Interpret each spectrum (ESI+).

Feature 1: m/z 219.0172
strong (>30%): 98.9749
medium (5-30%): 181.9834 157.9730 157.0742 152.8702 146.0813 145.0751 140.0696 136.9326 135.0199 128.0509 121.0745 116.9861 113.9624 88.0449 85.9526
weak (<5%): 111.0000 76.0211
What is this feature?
Likely inorganic or metal-containing ion. Estimated probability 0.80. It comes off at 58 s.

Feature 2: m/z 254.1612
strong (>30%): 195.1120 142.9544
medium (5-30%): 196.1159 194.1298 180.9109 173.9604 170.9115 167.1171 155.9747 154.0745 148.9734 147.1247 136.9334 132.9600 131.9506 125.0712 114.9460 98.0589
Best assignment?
Ion C11H20N5O2+, likely [M+H]+ of C11H19N5O2; structure open. A better scan would help confirm this. Estimated probability 0.71. It comes off at 37 s.
Structure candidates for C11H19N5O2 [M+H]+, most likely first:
Verpacamide A, NC(N)=NCCCC1NC(=O)C2CCCN2C1=O, p=0.25
not listed, p=0.75
Peaks:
98.0589 C5H8NO+
125.0712 C6H9N2O+
167.1171 C9H15N2O+ (loss of C2H5N3O)
195.1120 C10H15N2O2+ (loss of CH5N3)

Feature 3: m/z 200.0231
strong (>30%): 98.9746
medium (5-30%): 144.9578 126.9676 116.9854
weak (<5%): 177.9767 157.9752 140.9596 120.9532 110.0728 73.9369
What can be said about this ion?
Likely inorganic or metal-containing ion. Estimated probability 0.80. It comes off at 74 s.

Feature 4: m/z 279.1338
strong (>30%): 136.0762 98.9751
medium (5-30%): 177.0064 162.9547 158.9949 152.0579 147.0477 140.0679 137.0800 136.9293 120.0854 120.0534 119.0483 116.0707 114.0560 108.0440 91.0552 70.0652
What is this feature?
[M+H]+ of C14H18N2O4; a weak lead is tyrosyl-proline, NC(Cc1ccc(O)cc1)C(=O)N1CCCC1C(=O)O or something close to it. Likely class: Carboxylic acids and derivatives. Estimated probability 0.66. It comes off at 94 s.
Structure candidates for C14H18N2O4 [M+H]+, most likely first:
tyrosyl-proline, NC(Cc1ccc(O)cc1)C(=O)N1CCCC1C(=O)O, p=0.66
not listed, p=0.34
Peaks:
70.0652 C4H8N+
108.0440 C6H6NO+
116.0707 C5H10NO2+
119.0483 C8H7O+
136.0762 C8H10NO+

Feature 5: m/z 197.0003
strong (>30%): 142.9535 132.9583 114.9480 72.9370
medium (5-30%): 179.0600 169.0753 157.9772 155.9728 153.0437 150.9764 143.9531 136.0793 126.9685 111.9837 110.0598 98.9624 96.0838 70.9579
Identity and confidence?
Likely inorganic or metal-containing ion. Estimated probability 0.80. It comes off at 92 s.

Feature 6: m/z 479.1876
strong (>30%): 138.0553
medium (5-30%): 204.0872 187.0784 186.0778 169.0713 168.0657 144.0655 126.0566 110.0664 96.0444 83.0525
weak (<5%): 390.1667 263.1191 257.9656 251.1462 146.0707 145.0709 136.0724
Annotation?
Likely (NAG)(NAM)-None, CC(=O)NC1C(OC2C(CO)OC(O)C(NC(C)=O)C2OC(C)C(=O)O)OC(CO)C(O)C1O or a close isomer (C19H32N2O13, [M+H-H2O]+). Likely class: Organooxygen compounds. Estimated probability 0.77. It comes off at 60 s.
Structure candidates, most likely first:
(NAG)(NAM)-None, CC(=O)NC1C(OC2C(CO)OC(O)C(NC(C)=O)C2OC(C)C(=O)O)OC(CO)C(O)C1O as [M+H-H2O]+, p=0.45
(NAG)(anNAM)-None, CC(=O)NC1C(OC2C3COC(O3)C(NC(C)=O)C2OC(C)C(=O)O)OC(CO)C(O)C1O as [M+H]+, p=0.07
beta-MurNAc-(1->4)-GlcpNAc, CC(=O)NC1C(O)OC(CO)C(OC2OC(CO)C(O)C(OC(C)C(=O)O)C2NC(C)=O)C1O as [M+H-H2O]+, p=0.07
CC(=O)NC1C(OC(=O)C(C)OC2C(O)C(CO)OC(O)C2NC(C)=O)OC(CO)C(O)C1O as [M+H-H2O]+, p=0.03
not listed, p=0.38
Peaks:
96.0444 C5H6NO+
138.0553 C7H8NO2+
144.0655 C6H10NO3+
168.0657 C8H10NO3+
186.0778 C11H10N2O+•

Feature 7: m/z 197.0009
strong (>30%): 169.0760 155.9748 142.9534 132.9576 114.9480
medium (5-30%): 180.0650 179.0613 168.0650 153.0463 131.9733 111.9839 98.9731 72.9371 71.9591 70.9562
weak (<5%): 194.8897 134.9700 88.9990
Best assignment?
Likely inorganic or metal-containing ion. Estimated probability 0.80. It comes off at 62 s.

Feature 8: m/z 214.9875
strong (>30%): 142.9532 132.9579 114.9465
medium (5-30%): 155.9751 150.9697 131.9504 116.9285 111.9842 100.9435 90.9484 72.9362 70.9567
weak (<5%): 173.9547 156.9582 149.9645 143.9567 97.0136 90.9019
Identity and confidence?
Likely inorganic or metal-containing ion. Estimated probability 0.80. It comes off at 50 s.

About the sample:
Organism or sample type: Pseudomonas aeruginosa
Mass spectrometer: impact
Preparation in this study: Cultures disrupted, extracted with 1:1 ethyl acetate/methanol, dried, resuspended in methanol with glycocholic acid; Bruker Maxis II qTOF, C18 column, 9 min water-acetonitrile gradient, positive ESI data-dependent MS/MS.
Sample: medium: Winstanley artificial sputum medium; porcine gastric mucin % w/v: 0.5; time: 72 h; setting: static 24-well plate, 37 C; strain: PAO1
Data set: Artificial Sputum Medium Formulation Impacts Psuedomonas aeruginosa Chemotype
